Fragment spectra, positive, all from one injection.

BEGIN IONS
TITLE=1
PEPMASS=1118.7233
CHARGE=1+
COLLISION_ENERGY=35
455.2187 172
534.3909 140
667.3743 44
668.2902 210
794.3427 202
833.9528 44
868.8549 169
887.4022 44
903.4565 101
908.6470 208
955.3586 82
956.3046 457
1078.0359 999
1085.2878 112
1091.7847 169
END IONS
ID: Tentative composition C60H96N9O11+. Another ion of the same compound would help confirm this. Much of the strong signal is not assigned to this ion. Observed at 2210 s.

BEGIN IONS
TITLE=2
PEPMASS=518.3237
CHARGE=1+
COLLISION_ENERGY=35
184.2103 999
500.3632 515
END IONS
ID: Tentative composition C26H49NO7P+. A better scan would help confirm this. Much of the strong signal is not assigned to this ion. Observed at 2219 s.

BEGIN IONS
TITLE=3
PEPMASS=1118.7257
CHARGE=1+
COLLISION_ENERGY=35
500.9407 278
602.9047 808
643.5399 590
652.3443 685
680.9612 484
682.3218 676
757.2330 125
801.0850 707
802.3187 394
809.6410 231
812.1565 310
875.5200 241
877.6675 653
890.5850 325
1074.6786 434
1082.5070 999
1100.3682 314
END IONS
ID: Tentative composition C60H96N9O11+. Another ion of the same compound would help confirm this. Much of the strong signal is not assigned to this ion. Observed at 2264 s.

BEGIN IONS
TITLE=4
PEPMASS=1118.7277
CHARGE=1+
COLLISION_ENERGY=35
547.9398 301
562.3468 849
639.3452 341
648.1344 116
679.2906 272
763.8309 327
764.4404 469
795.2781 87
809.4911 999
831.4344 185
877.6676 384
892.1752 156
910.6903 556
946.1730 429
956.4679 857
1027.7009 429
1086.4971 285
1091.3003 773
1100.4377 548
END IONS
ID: Tentative composition C60H96N9O11+. Another ion of the same compound would help confirm this. Much of the strong signal is not assigned to this ion. Observed at 2315 s.

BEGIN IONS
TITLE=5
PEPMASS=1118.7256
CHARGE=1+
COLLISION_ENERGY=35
485.4346 224
588.8812 138
680.7171 152
682.2293 319
774.4682 625
795.7321 67
809.2103 161
826.4154 300 C39H56N9O11+
922.8649 133
956.5750 999
969.5360 277
1100.4733 314
END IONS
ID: [M+NH4]+ of C60H92N8O11; a weak lead is Aureobasidin A, CCC(C)C1NC(=O)C2CCCN2C(=O)C(Cc2ccccc2)N(C)C(=O)C(Cc2ccccc2)NC(=O)C(C(C)C)N(C)C(=O)C(C(C)CC)OC(=O)C(C(C)(C)O)N(C)C(=O)C(CC(C)C)NC(=O)C(C(C)C)N(C)C1=O or something close to it. Another ion of the same compound would help confirm this. (p = 0.56). Observed at 2373 s.

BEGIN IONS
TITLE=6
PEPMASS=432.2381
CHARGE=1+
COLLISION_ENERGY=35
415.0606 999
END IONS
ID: Tentative composition C24H34NO6+. A better scan would help confirm this. Much of the strong signal is not assigned to this ion. Observed at 2430 s.

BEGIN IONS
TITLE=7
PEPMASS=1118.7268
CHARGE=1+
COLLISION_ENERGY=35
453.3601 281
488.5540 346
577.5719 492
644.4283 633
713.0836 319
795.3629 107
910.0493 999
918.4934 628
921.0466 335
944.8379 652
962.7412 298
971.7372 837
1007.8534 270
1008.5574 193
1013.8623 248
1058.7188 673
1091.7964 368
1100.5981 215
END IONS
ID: Tentative composition C60H96N9O11+. Another ion of the same compound would help confirm this. Much of the strong signal is not assigned to this ion. Observed at 2462 s.

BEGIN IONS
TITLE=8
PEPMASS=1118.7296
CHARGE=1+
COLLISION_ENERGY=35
485.4309 136
524.0310 629
666.1989 78
667.3937 999
674.6902 283 C44H88N3O+
736.1406 194
737.4437 209
794.5801 89
795.4075 267 C39H55N8O10+
803.4304 173
821.4974 680
929.8224 64
1005.9031 219
1008.7428 235
1009.8231 320
1032.8718 272
1060.7224 425 C58H94N9O9+ loss of C2H2O2
1091.8651 451
1100.8296 502
END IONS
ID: Tentative composition C60H96N9O11+. Another ion of the same compound would help confirm this. (p = 0.83). Observed at 2548 s.

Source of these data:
Species named by the depositors: Brassica oleracea var. capitata
MS platform: LTQ-FT (Thermo Fisher Scientific)
This injection: organism: Brassica oleracea var. capitata; cultivar: Kanroku; tissue: leaf
Study: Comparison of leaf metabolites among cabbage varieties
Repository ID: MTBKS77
